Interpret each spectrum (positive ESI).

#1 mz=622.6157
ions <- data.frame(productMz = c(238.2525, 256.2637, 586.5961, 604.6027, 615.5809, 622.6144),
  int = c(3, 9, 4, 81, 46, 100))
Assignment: Precursor loses H2O to 604.6027. Tentatively the lipid Cer 40:1;O2 (C40H79NO3, [M+H]+). Estimated probability 0.57. Retention 8.2 min.

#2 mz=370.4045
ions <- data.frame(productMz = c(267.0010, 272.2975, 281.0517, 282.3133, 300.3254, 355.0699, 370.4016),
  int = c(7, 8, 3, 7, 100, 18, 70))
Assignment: Tentative formulas, best first: C24H52NO+, score 0.74. The first would be C24H51NO as [M+H]+. Retention 8.6 min.

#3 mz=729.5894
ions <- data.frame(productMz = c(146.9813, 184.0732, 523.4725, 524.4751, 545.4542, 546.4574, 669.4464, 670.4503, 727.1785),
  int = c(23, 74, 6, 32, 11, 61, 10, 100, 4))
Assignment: Best ion formula, uncertain: C41H82N2O6P+. A better scan would help confirm this. Retention 6.0 min.

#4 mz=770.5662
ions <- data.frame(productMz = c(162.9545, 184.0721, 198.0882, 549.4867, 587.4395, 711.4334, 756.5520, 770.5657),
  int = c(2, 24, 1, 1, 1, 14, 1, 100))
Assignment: Best ion formula, uncertain: C43H81NO8P+. Estimated probability 0.81. Retention 6.1 min.

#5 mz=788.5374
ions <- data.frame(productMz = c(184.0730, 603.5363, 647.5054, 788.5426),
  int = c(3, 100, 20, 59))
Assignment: Best ion formula, uncertain: C42H79NO10P+. A better scan would help confirm this. Estimated probability 0.78. Retention 5.9 min.

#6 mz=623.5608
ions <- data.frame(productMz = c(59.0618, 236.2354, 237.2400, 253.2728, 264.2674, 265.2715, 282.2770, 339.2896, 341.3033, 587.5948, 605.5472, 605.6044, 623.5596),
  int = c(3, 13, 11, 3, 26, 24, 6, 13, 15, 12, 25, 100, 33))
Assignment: Precursor loses H2O to 605.5472. Fragments: 605.5472 C39H73O4+, 341.3033 C21H41O3+, 339.2896 C21H39O3+. The ion is C39H75O5+. Much of the strong signal is not assigned to this ion. Retention 8.5 min.

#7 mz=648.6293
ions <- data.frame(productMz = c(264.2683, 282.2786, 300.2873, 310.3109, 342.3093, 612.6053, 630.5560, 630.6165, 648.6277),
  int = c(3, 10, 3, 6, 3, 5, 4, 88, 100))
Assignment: Precursor loses H2O to 630.6165. Tentatively the lipid Cer 42:2;O2 (C42H81NO3, [M+H]+). Estimated probability 0.53. Retention 8.3 min.

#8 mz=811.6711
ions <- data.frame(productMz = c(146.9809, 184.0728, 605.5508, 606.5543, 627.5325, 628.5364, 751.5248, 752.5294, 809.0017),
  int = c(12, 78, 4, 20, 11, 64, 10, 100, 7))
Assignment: The ion is C47H92N2O6P+. Retention 7.4 min.

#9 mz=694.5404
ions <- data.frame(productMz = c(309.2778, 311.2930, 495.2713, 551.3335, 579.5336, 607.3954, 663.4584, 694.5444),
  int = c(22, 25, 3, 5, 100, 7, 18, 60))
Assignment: Fragments: 311.2930 C20H39O2+, 309.2778 C20H37O2+. The ion is C37H77NO8P+. Retention 7.6 min.

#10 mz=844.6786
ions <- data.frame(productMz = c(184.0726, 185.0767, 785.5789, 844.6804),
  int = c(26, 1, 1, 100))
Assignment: Ion C48H95NO8P+, likely [M+H]+ of C48H94NO8P; structure open. Class: Glycerophospholipids. Estimated probability 0.91. Retention 8.5 min.

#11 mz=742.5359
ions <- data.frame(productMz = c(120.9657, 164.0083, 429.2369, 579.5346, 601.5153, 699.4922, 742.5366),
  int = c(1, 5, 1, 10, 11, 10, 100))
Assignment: Precursor loses C2H8NO4P to 601.5153. Tentatively the lipid PE 34:0 (C39H78NO8P, [M+Na]+). Estimated probability 0.57. Retention 7.3 min.

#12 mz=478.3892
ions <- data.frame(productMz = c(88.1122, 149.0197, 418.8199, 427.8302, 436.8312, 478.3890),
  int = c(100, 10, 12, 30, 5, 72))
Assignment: Best ion formula, uncertain: C29H52NO4+. Class: Steroids and steroid derivatives. A better scan would help confirm this. Estimated probability 0.78. Retention 8.4 min.

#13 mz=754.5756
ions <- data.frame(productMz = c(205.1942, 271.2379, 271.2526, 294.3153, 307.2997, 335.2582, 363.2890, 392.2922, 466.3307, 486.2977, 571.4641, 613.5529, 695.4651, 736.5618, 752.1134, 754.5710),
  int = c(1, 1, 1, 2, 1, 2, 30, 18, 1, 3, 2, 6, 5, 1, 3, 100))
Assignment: Precursor loses C2H8NO4P to 613.5529. Tentatively the lipid PE O-38:4 (C43H80NO7P, [M+H]+). Estimated probability 0.58. Retention 7.7 min.

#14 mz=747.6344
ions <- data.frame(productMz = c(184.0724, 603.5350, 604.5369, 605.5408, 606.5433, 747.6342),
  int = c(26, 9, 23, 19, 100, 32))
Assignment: Tentative formulas, best first: C42H88N2O6P+, score 0.21. Retention 7.0 min.

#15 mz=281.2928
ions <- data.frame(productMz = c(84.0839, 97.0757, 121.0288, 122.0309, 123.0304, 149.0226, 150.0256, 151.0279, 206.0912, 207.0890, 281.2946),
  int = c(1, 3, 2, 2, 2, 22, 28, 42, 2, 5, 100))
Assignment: Best ion formula, uncertain: C18H37N2+. Retention 7.2 min.

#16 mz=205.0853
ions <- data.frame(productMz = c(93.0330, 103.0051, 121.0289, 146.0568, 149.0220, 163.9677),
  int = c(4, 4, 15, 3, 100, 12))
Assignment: Precursor loses C4H8 to 149.0220. Peaks explained: 149.0220 C8H5O3+, 121.0289 C7H5O2+, 93.0330 C6H5O+. Likely Monobutyl phthalate, CCCCOC(=O)c1ccccc1C(=O)O or a close isomer (C12H14O4, [M+H-H2O]+). Class: Benzene and substituted derivatives. Estimated probability 0.82. Retention 7.5 min.
Ranked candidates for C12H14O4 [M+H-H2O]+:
- 0.39 Monobutyl phthalate, CCCCOC(=O)c1ccccc1C(=O)O
- 0.61 none of these

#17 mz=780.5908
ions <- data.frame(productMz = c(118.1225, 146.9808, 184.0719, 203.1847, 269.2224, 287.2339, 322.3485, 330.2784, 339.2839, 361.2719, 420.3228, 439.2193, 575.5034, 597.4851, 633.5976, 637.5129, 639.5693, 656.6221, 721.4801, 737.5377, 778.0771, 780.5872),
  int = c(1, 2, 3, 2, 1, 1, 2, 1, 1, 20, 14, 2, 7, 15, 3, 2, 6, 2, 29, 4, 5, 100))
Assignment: Precursor loses C2H8NO4P to 639.5693. Main product ions: 639.5693 C43H75O3+, 575.5034 C37H67O4+, 361.2719 C23H37O3+. The ion is C45H83NO7P+. Class: Glycerophospholipids. Estimated probability 0.97. Retention 7.9 min.

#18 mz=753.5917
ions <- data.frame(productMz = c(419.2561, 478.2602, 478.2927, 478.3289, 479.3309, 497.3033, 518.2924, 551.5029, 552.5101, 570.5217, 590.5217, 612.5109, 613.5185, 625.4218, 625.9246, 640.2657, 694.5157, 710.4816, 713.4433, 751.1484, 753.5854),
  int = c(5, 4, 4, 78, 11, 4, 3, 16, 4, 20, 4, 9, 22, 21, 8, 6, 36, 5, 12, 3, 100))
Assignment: Precursor loses C3H9N to 694.5157. Likely the lipid SM 36:1;O2 (C41H83N2O6P, [M+Na]+). A better scan would help confirm this. Estimated probability 0.81. Retention 6.6 min.

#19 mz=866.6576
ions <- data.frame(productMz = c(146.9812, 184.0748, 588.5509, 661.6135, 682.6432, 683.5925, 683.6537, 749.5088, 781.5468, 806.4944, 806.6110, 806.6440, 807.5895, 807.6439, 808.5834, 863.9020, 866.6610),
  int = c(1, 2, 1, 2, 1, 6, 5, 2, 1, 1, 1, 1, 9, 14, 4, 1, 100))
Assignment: Peaks explained: 808.5834 C44H84NNaO8P+, 807.5895 C45H85NaO8P+. Tentatively the lipid PC 40:1 (C48H94NO8P, [M+Na]+). Estimated probability 0.64. Retention 8.5 min.

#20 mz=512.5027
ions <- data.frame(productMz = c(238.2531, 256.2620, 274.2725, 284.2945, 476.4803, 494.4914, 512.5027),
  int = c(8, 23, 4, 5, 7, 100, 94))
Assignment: Precursor loses H2O to 494.4914. Likely the lipid Cer 32:0;O2 (C32H65NO3, [M+H]+). Estimated probability 0.80. Retention 6.4 min.

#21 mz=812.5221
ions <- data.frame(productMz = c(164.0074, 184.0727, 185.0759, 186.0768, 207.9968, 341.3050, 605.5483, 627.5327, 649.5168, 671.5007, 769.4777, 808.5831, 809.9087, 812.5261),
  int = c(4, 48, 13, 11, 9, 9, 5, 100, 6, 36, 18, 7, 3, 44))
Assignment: Precursor loses C2H8NO4P to 671.5007. Best ion formula, uncertain: C45H76NNaO8P+. Class: Glycerophospholipids. This ion alone may not settle the call. Estimated probability 0.85. Retention 6.4 min.

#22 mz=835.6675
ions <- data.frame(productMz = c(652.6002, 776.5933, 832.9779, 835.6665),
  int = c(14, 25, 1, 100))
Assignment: Precursor loses C3H9N to 776.5933. Likely the lipid SM 42:2;O2 (C47H93N2O6P, [M+Na]+). Estimated probability 0.78. Retention 7.9 min.

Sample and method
Organism: Homo sapiens
Treatment: oleic acid
Dose: 200 uM
Medium: delipidated serum DMEM
Strain: Huh7 Lok cell line
Genotype: GCKR P446L variant overexpression
Method: QTOF positive mode
Time: 24 h
Material: cells
Project: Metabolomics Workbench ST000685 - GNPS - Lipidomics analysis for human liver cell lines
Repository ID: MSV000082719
